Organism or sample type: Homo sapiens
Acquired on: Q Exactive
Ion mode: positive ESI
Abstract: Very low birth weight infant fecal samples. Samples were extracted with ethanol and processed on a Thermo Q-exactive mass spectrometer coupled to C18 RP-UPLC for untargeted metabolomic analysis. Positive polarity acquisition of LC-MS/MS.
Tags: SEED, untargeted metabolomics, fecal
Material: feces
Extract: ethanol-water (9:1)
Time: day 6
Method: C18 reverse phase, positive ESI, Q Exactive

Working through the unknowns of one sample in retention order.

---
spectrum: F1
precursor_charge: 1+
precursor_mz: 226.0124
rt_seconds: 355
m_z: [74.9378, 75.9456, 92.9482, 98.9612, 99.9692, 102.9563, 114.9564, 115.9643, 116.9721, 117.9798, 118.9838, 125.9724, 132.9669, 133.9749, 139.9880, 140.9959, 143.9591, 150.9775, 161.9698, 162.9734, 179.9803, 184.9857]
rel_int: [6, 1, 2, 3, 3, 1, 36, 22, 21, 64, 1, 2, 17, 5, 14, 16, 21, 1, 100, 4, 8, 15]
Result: Likely inorganic or metal-containing ion.

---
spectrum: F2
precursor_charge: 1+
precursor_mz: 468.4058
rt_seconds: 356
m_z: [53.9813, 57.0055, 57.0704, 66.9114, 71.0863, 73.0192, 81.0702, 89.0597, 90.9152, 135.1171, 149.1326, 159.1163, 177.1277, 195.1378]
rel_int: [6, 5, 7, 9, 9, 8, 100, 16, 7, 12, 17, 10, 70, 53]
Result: C28H54NO4+; most likely C28H50O4 as [M+NH4]+. No structure assigned.
Assigned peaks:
- m/z 57.0704 C4H9+
- m/z 71.0863 C5H11+
- m/z 81.0702 C6H9+
- m/z 135.1171 C10H15+
- m/z 149.1326 C11H17+
- m/z 159.1163 C12H15+
- m/z 177.1277 C12H17O+
- m/z 195.1378 C12H19O2+

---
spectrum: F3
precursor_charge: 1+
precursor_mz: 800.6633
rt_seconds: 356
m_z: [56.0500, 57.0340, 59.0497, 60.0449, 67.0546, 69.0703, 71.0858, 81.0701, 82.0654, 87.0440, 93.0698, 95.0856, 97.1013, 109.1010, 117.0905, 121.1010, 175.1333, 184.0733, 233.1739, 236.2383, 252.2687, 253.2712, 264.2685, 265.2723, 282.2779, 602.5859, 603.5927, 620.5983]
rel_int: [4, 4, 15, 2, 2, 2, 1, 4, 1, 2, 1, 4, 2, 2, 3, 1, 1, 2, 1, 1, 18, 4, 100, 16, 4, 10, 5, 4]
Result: Ion formula probably C46H90NO9+.
Assigned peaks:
- m/z 57.0340 C3H5O+
- m/z 59.0497 C3H7O+
- m/z 81.0701 C6H9+
- m/z 95.0856 C7H11+
- m/z 252.2687 C17H34N+
- m/z 264.2685 C18H34N+
- m/z 282.2779 C18H36NO+
- m/z 602.5859 C40H76NO2+ loss of C6H14O7
- m/z 620.5983 C40H78NO3+ loss of C6H12O6

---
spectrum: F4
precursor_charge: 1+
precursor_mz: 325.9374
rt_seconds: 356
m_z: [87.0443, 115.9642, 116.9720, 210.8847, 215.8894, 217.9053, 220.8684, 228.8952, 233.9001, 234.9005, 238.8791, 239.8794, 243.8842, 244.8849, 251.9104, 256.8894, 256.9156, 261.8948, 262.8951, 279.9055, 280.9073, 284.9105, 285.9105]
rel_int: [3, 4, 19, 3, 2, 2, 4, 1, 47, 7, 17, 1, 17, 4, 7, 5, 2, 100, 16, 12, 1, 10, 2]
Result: Likely inorganic or metal-containing ion.

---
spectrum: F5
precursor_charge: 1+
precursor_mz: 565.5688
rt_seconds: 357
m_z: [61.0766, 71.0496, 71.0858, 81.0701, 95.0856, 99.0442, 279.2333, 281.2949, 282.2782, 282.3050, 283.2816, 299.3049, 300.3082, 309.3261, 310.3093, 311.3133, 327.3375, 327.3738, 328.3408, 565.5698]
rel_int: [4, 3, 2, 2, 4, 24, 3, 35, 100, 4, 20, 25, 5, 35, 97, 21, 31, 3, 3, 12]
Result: [M+H]+ of C36H72N2O2; probably N-[2-(hexadecanoylamino)ethyl]octadecanamide, CCCCCCCCCCCCCCCCCC(=O)NCCNC(=O)CCCCCCCCCCCCCCC or a near isomer.
Assigned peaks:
- m/z 95.0856 C7H11+
- m/z 99.0442 C5H7O2+
- m/z 281.2949 C18H37N2+
- m/z 282.2782 C18H36NO+
- m/z 299.3049 C18H39N2O+
- m/z 309.3261 C20H41N2+
- m/z 310.3093 C20H40NO+
- m/z 327.3375 C20H43N2O+
- m/z 565.5698 precursor
Candidates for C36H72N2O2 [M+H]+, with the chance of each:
- 0.73 N-[2-(hexadecanoylamino)ethyl]octadecanamide, CCCCCCCCCCCCCCCCCC(=O)NCCNC(=O)CCCCCCCCCCCCCCC
- 0.27 other

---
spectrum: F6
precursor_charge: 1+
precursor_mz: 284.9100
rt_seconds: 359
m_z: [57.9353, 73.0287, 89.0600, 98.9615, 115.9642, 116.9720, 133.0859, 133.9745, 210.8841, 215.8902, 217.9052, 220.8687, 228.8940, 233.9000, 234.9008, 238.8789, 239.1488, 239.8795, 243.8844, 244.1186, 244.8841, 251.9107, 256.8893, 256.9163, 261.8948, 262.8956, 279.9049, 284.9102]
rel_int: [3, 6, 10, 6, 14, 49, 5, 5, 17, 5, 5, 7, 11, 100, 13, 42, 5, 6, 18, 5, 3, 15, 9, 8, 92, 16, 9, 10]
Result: Likely inorganic or metal-containing ion.

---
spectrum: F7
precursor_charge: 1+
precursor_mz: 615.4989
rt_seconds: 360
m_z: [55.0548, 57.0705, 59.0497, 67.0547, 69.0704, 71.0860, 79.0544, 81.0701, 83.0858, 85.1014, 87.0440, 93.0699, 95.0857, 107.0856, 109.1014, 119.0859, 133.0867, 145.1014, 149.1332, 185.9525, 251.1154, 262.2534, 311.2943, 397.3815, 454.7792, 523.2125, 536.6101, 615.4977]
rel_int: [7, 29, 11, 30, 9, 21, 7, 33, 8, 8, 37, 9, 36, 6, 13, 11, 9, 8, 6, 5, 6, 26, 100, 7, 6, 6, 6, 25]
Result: Ion formula probably C39H67O5+.
Assigned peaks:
- m/z 55.0548 C4H7+
- m/z 57.0705 C4H9+
- m/z 59.0497 C3H7O+
- m/z 67.0547 C5H7+
- m/z 69.0704 C5H9+
- m/z 71.0860 C5H11+
- m/z 79.0544 C6H7+
- m/z 81.0701 C6H9+
- m/z 83.0858 C6H11+
- m/z 85.1014 C6H13+
- m/z 87.0440 C4H7O2+
- m/z 93.0699 C7H9+
- m/z 95.0857 C7H11+
- m/z 107.0856 C8H11+
- m/z 109.1014 C8H13+
- m/z 119.0859 C9H11+
- m/z 145.1014 C11H13+
- m/z 149.1332 C11H17+
- m/z 311.2943 C20H39O2+
- m/z 397.3815 C29H49+
- m/z 615.4977 precursor

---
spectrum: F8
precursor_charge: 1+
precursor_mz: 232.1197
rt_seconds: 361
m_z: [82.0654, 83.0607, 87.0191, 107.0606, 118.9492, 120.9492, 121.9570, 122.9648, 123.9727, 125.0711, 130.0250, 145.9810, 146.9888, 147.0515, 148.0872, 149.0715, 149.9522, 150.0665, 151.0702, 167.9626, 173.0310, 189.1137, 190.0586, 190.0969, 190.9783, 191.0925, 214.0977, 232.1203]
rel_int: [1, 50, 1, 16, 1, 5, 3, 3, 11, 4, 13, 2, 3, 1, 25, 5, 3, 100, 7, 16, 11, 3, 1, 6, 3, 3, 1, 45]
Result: C11H14N5O+; most likely C11H13N5O as [M+H]+. No structure assigned.
Assigned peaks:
- m/z 83.0607 C4H7N2+ loss of C7H7N3O
- m/z 107.0606 C6H7N2+ loss of C5H7N3O
- m/z 148.0872 C8H10N3+ loss of C3H4N2O
- m/z 149.0715 C8H9N2O+ loss of C3H5N3
- m/z 150.0665 C7H8N3O+ loss of C4H6N2
- m/z 190.0969 C10H12N3O+ loss of CH2N2
- m/z 232.1203 precursor

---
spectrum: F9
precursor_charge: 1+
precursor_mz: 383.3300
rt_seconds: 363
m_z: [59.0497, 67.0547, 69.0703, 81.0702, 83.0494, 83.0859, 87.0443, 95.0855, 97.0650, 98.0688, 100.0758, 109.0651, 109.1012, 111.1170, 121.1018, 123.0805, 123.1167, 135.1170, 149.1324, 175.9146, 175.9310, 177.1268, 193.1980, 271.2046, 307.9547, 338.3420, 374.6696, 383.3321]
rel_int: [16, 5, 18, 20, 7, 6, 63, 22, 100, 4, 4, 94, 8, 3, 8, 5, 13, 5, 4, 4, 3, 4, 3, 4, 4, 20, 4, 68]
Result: Tentatively CC(C)=CCCC(C)C1CCC2C3CC=C4CC(=O)CCC4(C)C3CCC12C (C27H42O, [M+H]+). Class: Steroids and steroid derivatives.
Assigned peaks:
- m/z 59.0497 C3H7O+
- m/z 67.0547 C5H7+
- m/z 69.0703 C5H9+
- m/z 81.0702 C6H9+
- m/z 83.0494 C5H7O+
- m/z 83.0859 C6H11+
- m/z 95.0855 C7H11+
- m/z 97.0650 C6H9O+
- m/z 109.0651 C7H9O+
- m/z 109.1012 C8H13+
- m/z 121.1018 C9H13+
- m/z 123.0805 C8H11O+
- m/z 123.1167 C9H15+
- m/z 135.1170 C10H15+
- m/z 177.1268 C12H17O+
- m/z 383.3321 precursor
Candidates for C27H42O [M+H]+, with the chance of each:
- 0.60 CC(C)=CCCC(C)C1CCC2C3CC=C4CC(=O)CCC4(C)C3CCC12C
- 0.40 other

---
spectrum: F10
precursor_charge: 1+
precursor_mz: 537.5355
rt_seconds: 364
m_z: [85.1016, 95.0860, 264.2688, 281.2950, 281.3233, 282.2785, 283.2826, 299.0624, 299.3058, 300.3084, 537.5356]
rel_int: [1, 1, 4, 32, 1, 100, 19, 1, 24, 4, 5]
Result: Tentatively N-[2-(hexadecanoylamino)ethyl]hexadecanamide, CCCCCCCCCCCCCCCC(=O)NCCNC(=O)CCCCCCCCCCCCCCC or a related isomer (C34H68N2O2, [M+H]+). Class: Fatty Acyls.
Assigned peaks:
- m/z 281.2950 C18H37N2+
- m/z 282.2785 C18H36NO+
- m/z 299.3058 C18H39N2O+
- m/z 537.5356 precursor
Candidates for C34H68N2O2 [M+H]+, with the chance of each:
- 0.68 N-[2-(hexadecanoylamino)ethyl]hexadecanamide, CCCCCCCCCCCCCCCC(=O)NCCNC(=O)CCCCCCCCCCCCCCC
- 0.32 other

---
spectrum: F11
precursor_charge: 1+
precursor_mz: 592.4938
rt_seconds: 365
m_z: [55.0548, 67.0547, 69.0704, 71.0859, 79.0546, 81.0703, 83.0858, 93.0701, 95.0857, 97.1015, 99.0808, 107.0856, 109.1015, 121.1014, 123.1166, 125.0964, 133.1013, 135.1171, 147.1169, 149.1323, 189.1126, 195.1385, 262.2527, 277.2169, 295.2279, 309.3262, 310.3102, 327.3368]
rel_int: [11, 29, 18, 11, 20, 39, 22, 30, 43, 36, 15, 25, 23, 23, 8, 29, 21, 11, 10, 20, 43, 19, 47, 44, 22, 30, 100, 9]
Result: Ion formula probably C36H66NO5+.
Assigned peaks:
- m/z 55.0548 C4H7+
- m/z 67.0547 C5H7+
- m/z 69.0704 C5H9+
- m/z 71.0859 C5H11+
- m/z 79.0546 C6H7+
- m/z 81.0703 C6H9+
- m/z 83.0858 C6H11+
- m/z 93.0701 C7H9+
- m/z 95.0857 C7H11+
- m/z 97.1015 C7H13+
- m/z 99.0808 C6H11O+
- m/z 107.0856 C8H11+
- m/z 109.1015 C8H13+
- m/z 121.1014 C9H13+
- m/z 123.1166 C9H15+
- m/z 125.0964 C8H13O+
- m/z 133.1013 C10H13+
- m/z 135.1171 C10H15+
- m/z 147.1169 C11H15+
- m/z 149.1323 C11H17+
- m/z 189.1126 C9H17O4+
- m/z 195.1385 C12H19O2+
- m/z 262.2527 C18H32N+
- m/z 277.2169 C18H29O2+
- m/z 295.2279 C18H31O3+
- m/z 310.3102 C20H40NO+

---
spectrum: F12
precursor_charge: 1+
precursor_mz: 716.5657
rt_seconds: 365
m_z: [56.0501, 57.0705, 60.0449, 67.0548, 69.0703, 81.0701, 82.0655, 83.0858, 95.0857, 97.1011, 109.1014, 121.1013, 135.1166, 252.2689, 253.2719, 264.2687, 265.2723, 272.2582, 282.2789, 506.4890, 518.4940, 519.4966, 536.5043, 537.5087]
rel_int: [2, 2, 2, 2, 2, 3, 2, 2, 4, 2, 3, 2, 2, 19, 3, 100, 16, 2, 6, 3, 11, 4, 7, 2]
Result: Likely the lipid HexCer 34:1;O3 (C40H77NO9, [M+H]+).
Assigned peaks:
- m/z 95.0857 C7H11+
- m/z 252.2689 C17H34N+
- m/z 264.2687 C18H34N+
- m/z 282.2789 C18H36NO+
- m/z 518.4940 C34H64NO2+ loss of C6H14O7
- m/z 536.5043 C34H66NO3+ loss of C6H12O6

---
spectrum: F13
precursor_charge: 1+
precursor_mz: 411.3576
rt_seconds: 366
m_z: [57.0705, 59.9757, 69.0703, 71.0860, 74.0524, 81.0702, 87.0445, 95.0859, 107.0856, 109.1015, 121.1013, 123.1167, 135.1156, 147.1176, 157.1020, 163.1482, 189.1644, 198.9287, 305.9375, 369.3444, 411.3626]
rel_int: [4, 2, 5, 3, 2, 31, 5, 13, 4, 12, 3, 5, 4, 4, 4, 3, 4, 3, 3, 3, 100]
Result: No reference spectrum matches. No confident formula. Low-mass fragments fit 163.1482 C12H19+, 157.1020 C12H13+, 147.1176 C11H15+, 123.1167 C9H15+, 121.1013 C9H13+, 109.1015 C8H13+, 107.0856 C8H11+, 95.0859 C7H11+, 87.0445 C4H7O2+, 81.0702 C6H9+, 71.0860 C5H11+, 69.0703 C5H9+, 57.0705 C4H9+.

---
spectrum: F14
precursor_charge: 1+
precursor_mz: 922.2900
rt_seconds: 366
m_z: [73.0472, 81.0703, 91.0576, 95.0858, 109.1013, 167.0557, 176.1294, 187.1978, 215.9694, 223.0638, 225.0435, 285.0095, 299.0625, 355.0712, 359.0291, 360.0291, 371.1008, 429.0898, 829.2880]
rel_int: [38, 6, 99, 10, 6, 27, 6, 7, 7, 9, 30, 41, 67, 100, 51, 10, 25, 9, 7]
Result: Likely siloxane background ion.

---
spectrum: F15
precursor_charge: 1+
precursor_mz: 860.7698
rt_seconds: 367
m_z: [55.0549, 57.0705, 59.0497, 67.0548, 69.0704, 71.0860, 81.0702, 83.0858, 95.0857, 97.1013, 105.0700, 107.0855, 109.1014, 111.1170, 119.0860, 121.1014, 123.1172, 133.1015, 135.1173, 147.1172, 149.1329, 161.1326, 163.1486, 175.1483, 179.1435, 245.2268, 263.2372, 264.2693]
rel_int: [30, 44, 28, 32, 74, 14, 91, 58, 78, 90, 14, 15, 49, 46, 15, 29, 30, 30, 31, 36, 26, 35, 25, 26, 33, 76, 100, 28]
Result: Ion formula probably C54H102NO6+.
Assigned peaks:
- m/z 55.0549 C4H7+
- m/z 57.0705 C4H9+
- m/z 59.0497 C3H7O+
- m/z 67.0548 C5H7+
- m/z 69.0704 C5H9+
- m/z 71.0860 C5H11+
- m/z 81.0702 C6H9+
- m/z 83.0858 C6H11+
- m/z 95.0857 C7H11+
- m/z 97.1013 C7H13+
- m/z 105.0700 C8H9+
- m/z 107.0855 C8H11+
- m/z 109.1014 C8H13+
- m/z 111.1170 C8H15+
- m/z 119.0860 C9H11+
- m/z 121.1014 C9H13+
- m/z 123.1172 C9H15+
- m/z 133.1015 C10H13+
- m/z 135.1173 C10H15+
- m/z 147.1172 C11H15+
- m/z 149.1329 C11H17+
- m/z 161.1326 C12H17+
- m/z 163.1486 C12H19+
- m/z 175.1483 C13H19+
- m/z 179.1435 C12H19O+
- m/z 245.2268 C18H29+
- m/z 263.2372 C18H31O+
- m/z 264.2693 C18H34N+
